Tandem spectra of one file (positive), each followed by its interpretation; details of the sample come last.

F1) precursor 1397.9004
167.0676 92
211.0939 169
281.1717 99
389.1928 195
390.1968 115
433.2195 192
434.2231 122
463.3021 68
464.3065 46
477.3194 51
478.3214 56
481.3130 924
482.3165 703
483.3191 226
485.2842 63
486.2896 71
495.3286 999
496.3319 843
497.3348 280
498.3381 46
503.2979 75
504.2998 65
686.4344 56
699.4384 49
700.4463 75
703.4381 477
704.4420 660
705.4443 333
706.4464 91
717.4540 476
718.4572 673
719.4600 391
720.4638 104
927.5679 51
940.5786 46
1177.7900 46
Tentatively swinholide B, COC1CC(C)OC(CCC(C)C(O)C(C)C2OC(=O)C=CC(C)=CCC(O)CC3C=CCC(CC(OC)C(C)C(O)CC(O)C(C)C(C(C)C(O)C(C)CCC4CC(OC)CC(C)O4)OC(=O)C=CC(C)=CCC(O)CC4C=CCC(CC(OC)CC(O)CC(O)C2C)O4)O3)C1 or a related isomer (C77H130O20, [M+Na]+). Retention 1165 s.

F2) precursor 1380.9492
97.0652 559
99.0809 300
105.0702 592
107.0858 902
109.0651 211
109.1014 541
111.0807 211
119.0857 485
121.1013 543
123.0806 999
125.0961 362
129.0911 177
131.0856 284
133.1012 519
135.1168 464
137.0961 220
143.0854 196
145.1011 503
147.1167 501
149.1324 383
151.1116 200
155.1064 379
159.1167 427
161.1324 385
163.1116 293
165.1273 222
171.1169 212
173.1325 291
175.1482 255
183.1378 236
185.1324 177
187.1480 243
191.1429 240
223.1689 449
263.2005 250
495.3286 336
Tentatively hurghadolide A, COC1CC(C)OC(CCC(C)C(O)C(C)C2OC(=O)C=CC(C)=CCC(O)CC3C=CCC(CC(OC)C(C)C(O)CC(O)C(C)C(C(C)C(O)C(C)CCC4CC(OC)CC(C)O4)OC(=O)C(C)=CCC(O)CC4C=CCC(CC(OC)C(C)C(O)CC(O)C2C)O4)O3)C1 or a related isomer (C76H130O20, [M+NH4]+). Retention 1166 s.

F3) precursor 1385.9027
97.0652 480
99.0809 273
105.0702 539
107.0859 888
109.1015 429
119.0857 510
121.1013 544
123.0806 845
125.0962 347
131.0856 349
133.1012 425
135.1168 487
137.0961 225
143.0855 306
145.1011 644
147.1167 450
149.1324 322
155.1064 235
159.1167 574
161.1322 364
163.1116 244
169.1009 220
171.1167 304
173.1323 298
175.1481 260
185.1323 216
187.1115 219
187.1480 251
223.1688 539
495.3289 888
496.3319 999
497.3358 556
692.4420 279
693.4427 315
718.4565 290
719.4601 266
Likely formula C76H130O20 ([M+Na]+, ion C76H130NaO20+). Another ion of the same compound would help confirm this. Retention 1167 s.

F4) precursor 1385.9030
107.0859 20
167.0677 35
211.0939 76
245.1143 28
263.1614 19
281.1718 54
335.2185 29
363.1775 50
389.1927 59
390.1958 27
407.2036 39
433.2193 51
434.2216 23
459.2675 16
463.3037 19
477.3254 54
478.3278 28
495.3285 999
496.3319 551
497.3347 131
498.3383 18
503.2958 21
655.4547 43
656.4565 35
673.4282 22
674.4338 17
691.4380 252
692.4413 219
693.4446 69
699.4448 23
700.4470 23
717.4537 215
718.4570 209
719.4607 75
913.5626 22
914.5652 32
Best ion formula, uncertain: C76H130NaO20+. Retention 1165 s.

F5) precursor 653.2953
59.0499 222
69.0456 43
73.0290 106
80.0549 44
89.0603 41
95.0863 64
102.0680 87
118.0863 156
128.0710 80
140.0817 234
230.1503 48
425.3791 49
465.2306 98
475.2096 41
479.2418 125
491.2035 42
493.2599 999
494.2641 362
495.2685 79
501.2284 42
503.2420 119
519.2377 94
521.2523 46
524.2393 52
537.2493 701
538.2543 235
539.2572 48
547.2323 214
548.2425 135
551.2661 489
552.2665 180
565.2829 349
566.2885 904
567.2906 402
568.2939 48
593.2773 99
Fragments with one fitting formula: 140.0817 C6H10N3O+, 128.0710 C6H10NO2+, 118.0863 C5H12NO2+, 73.0290 C3H5O2+, 59.0499 C3H7O+. No formula scored well. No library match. Retention 1166 s.

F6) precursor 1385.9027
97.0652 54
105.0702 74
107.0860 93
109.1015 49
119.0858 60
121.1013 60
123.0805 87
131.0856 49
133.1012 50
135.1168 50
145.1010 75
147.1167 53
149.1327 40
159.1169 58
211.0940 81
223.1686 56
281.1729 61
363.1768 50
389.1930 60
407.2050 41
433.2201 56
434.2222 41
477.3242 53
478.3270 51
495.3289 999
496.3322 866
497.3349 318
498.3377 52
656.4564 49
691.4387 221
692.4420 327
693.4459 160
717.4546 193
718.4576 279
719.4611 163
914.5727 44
Best ion formula, uncertain: C76H130NaO20+. Retention 1166 s.

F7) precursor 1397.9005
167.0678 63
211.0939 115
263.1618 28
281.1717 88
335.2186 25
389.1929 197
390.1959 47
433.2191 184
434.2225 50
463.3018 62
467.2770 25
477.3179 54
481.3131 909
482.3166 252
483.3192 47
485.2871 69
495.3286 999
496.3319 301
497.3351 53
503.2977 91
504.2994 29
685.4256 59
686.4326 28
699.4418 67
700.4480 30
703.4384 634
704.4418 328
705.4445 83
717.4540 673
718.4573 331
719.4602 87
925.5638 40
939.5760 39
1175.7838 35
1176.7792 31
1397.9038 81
Tentatively swinholide B, COC1CC(C)OC(CCC(C)C(O)C(C)C2OC(=O)C=CC(C)=CCC(O)CC3C=CCC(CC(OC)C(C)C(O)CC(O)C(C)C(C(C)C(O)C(C)CCC4CC(OC)CC(C)O4)OC(=O)C=CC(C)=CCC(O)CC4C=CCC(CC(OC)CC(O)CC(O)C2C)O4)O3)C1 or a related isomer (C77H130O20, [M+Na]+). Retention 1167 s.

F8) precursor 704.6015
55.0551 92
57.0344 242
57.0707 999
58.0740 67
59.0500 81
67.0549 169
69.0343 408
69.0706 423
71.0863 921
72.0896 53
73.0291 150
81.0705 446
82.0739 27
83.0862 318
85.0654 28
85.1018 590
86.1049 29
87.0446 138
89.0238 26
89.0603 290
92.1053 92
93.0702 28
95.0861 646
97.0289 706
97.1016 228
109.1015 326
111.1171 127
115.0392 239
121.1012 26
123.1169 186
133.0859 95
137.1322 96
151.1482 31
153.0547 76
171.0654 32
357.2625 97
Likely formula C40H78O8 ([M+NH4]+, ion C40H82NO8+). Retention 1166 s.

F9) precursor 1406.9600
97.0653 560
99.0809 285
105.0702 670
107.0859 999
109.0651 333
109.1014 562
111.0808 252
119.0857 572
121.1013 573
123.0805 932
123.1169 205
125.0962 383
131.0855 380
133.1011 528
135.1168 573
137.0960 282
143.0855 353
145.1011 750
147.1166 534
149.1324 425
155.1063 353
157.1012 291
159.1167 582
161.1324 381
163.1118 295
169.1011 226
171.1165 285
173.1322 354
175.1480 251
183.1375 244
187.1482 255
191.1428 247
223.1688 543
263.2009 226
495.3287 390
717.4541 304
Likely formula C78H132O20 ([M+NH4]+, ion C78H136NO20+). Retention 1165 s.
Ranked candidates for C78H132O20 [M+NH4]+: 0.07 Swinholide A, COC1CC(C)OC(CCC(C)C(O)C(C)C2OC(=O)C=CC(C)=CCC(O)CC3C=CCC(CC(OC)C(C)C(O)CC(O)C(C)C(C(C)C(O)C(C)CCC4CC(OC)CC(C)O4)OC(=O)C=CC(C)=CCC(O)CC4C=CCC(CC(OC)C(C)C(O)CC(O)C2C)O4)O3)C1 | 0.04 COC1CC(C)OC(CCC(C)C(O)C(C)C(O)C(C)C2CC(O)C(C)C(OC)CC3CC=CC(CC(O)CC=C(C)C=CC(=O)OC(C(C)CCC4CC(OC)CC(C)O4)C(C)C(O)C(C)C(O)CC(O)C(C)C(OC)CC4CC=CC(CC(O)CC=C(C)C=CC(=O)O2)O4)O3)C1 | 0.89 not listed

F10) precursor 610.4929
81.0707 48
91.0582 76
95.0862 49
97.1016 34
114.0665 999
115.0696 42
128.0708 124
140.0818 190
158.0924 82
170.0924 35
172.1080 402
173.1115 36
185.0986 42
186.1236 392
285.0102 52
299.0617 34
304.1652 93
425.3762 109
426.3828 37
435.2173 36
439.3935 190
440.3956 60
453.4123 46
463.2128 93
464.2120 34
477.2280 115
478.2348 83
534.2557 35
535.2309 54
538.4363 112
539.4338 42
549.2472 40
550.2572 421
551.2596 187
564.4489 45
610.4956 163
Fragments with one fitting formula: 172.1080 C7H14N3O2+, 158.0924 C6H12N3O2+, 140.0818 C6H10N3O+, 114.0665 C4H8N3O+. No formula scored well. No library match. Retention 1166 s.

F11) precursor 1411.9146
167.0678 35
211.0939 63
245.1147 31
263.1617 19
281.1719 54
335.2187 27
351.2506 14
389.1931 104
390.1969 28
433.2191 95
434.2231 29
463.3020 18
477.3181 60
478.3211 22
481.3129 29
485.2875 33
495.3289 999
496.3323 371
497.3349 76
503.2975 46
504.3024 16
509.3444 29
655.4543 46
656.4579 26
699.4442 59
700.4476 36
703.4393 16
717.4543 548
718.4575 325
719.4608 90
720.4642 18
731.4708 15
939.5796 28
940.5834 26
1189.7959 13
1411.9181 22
Best ion formula, uncertain: C78H132NaO20+. Retention 1166 s.

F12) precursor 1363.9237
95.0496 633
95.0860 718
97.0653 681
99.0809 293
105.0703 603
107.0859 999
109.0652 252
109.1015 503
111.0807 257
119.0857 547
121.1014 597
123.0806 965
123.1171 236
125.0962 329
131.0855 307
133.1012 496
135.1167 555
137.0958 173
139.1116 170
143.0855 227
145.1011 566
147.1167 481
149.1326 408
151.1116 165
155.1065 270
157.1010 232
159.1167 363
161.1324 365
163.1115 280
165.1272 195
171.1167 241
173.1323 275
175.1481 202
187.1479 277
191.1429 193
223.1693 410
Best ion formula, uncertain: C76H131O20+. Retention 1167 s.

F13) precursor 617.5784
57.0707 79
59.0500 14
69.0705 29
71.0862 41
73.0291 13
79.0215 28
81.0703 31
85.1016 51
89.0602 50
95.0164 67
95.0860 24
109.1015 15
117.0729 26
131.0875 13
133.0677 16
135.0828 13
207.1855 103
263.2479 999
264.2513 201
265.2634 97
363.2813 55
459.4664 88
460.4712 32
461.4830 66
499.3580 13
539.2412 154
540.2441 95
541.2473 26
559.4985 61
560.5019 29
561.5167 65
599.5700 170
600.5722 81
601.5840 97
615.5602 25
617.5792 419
Neutral losses: H2O to 599.5700. Fragments with one fitting formula: 85.1016 C6H13+, 57.0707 C4H9+. No formula scored well. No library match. Retention 1167 s.

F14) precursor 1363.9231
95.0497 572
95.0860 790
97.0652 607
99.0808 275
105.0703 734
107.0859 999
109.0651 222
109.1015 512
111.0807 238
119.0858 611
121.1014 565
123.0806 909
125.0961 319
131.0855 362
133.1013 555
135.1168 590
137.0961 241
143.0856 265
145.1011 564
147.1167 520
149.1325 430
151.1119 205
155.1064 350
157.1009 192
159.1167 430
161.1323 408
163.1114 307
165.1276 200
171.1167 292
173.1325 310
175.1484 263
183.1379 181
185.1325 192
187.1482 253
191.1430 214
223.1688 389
Best ion formula, uncertain: C76H131O20+. Retention 1168 s.

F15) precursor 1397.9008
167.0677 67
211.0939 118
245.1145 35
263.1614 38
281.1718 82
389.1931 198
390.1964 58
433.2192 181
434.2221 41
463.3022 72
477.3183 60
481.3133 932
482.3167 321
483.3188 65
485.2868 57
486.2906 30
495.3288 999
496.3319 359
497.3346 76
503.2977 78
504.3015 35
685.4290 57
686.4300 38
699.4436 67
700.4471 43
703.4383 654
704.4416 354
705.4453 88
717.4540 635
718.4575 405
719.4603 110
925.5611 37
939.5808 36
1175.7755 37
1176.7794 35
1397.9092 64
Tentatively swinholide B, COC1CC(C)OC(CCC(C)C(O)C(C)C2OC(=O)C=CC(C)=CCC(O)CC3C=CCC(CC(OC)C(C)C(O)CC(O)C(C)C(C(C)C(O)C(C)CCC4CC(OC)CC(C)O4)OC(=O)C=CC(C)=CCC(O)CC4C=CCC(CC(OC)CC(O)CC(O)C2C)O4)O3)C1 or a related isomer (C77H130O20, [M+Na]+). Retention 1168 s.

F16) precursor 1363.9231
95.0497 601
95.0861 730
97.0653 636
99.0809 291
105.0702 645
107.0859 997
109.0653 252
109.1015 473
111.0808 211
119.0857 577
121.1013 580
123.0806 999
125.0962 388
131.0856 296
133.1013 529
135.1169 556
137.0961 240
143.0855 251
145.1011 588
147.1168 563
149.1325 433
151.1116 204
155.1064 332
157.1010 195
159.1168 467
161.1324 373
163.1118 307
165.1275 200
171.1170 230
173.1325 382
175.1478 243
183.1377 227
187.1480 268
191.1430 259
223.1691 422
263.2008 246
Best ion formula, uncertain: C76H131O20+. Retention 1168 s.

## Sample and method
Organism: Theonella swinhoei
Instrument: Q Exactive
Preparation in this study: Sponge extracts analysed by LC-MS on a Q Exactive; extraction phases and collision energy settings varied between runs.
Material: sponge tissue
Project: Theonella swinhoei (white chemotype)
MassIVE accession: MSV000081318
